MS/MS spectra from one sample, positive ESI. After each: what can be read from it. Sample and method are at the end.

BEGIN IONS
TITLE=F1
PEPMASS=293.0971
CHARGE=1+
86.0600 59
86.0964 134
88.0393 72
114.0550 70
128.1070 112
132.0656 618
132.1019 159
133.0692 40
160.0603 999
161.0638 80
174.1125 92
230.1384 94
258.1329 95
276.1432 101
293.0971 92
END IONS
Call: Likely EDTA, O=C(O)CN(CCN(CC(=O)O)CC(=O)O)CC(=O)O or a close isomer (C10H16N2O8, [M+H]+). tR 24 s.
Possible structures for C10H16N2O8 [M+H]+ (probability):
EDTA, O=C(O)CN(CCN(CC(=O)O)CC(=O)O)CC(=O)O: 43%
O=CC(O)N(CCN(CC(=O)O)CC(=O)O)CC(=O)O: 4%
CC(=O)ON(CCN(CC(=O)O)CC(=O)O)CC(=O)O: 4%
C=C(OO)N(CCN(CC(=O)O)CC(=O)O)C(=C)OO: 3%
not listed: 46%

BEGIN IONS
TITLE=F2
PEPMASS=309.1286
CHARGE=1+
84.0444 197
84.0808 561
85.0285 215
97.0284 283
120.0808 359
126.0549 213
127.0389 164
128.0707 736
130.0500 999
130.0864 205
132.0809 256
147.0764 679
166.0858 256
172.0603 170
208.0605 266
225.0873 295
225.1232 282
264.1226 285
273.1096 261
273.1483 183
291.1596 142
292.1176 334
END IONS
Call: Precursor loses C6H10O5 to 147.0764. Ion C11H21N2O8+, likely [M+H]+ of C11H20N2O8; structure open. A better scan would help confirm this. tR 25 s.
Possible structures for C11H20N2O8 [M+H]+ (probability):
NC(=O)CCC(NCC(=O)C(O)C(O)C(O)CO)C(=O)O: 39%
not listed: 61%

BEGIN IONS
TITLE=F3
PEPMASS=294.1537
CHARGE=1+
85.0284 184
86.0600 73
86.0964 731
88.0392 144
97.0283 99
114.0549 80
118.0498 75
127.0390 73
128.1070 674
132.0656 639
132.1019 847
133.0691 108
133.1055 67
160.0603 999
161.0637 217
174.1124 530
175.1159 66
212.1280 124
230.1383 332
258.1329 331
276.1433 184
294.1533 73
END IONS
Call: Precursor loses H2O to 276.1433, 2 H2O to 258.1329, CH2O2 + H2O to 230.1383, C6H10O5 to 132.1019. [M+H]+ of C12H23NO7; a weak lead is CC(C)CC(NC(C=O)C(O)C(O)C(O)CO)C(=O)O or something close to it. Class: Carboxylic acids and derivatives. tR 25 s.
Possible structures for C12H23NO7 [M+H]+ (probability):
CC(C)CC(NC(C=O)C(O)C(O)C(O)CO)C(=O)O: 58%
CC(C)CC(NC1OC(CO)C(O)C(O)C1O)C(=O)O: 10%
not listed: 32%

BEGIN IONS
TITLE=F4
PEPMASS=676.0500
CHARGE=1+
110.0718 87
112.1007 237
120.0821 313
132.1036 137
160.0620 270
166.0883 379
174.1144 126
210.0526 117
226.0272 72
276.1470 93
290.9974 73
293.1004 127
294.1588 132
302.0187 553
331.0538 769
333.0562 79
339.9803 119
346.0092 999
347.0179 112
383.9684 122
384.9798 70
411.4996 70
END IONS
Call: Fragments with one fitting formula: 120.0821 C8H10N+. No confident formula. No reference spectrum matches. tR 26 s.

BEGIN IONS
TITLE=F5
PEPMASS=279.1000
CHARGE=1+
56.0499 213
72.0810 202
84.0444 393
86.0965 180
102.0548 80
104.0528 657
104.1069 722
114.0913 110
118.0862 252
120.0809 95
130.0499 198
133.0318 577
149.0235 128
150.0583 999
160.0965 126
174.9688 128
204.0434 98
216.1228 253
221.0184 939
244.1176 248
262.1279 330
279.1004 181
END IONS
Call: Precursor loses C5H7NO3 to 150.0583. [M+H]+ of C10H18N2O5S; best candidate, uncertain: gamma-Glutamylmethionine, CSCCC(NC(=O)CCC(N)C(=O)O)C(=O)O. Class: Carboxylic acids and derivatives. tR 26 s.
Possible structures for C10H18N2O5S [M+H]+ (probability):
gamma-Glutamylmethionine, CSCCC(NC(=O)CCC(N)C(=O)O)C(=O)O: 65%
not listed: 35%

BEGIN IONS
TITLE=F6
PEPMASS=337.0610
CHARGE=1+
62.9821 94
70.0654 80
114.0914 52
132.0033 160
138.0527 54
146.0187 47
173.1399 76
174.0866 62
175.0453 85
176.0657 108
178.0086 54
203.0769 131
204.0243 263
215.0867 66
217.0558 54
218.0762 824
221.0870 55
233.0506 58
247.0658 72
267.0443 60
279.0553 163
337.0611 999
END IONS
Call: Fragments with one fitting formula: 70.0654 C4H8N+. Formula candidates: C13H13N4O5S+ (87% of fragment height). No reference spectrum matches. tR 26 s.

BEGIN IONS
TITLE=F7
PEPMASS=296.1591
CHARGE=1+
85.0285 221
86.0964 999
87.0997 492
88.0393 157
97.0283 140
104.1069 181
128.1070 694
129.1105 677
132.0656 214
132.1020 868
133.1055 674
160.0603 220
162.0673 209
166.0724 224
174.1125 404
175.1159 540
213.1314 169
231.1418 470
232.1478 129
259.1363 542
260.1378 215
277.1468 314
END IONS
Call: Fragments with one fitting formula: 132.0656 C5H10NO3+, 104.1069 C5H14NO+, 88.0393 C3H6NO2+, 86.0964 C5H12N+, 85.0285 C4H5O2+. Formula candidates: C14H22N3O4+ (56% of fragment height). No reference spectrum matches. tR 27 s.

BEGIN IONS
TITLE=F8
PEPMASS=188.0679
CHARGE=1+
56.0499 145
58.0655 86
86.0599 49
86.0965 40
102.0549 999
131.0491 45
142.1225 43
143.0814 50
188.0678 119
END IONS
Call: Best ion formula, uncertain: C9H11NNaO2+. This spectrum alone may not be enough to confirm it. tR 27 s.
Possible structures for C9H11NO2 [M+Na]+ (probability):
Phenylalanine, NC(Cc1ccccc1)C(=O)O: 29%
3-amino-3-phenylpropionic acid, NC(CC(=O)O)c1ccccc1: 10%
not listed: 61%

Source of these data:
Sample origin: Homo sapiens
Mass spectrometer: Q Exactive
Study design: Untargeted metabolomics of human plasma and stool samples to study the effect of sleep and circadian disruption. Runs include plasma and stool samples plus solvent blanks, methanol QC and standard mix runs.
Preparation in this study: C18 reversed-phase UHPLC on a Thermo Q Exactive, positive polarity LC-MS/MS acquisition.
Method: C18 RP-UHPLC, positive mode, Q Exactive
Material: blood plasma
Title: ONR HumanStudy
Keywords: Sleep
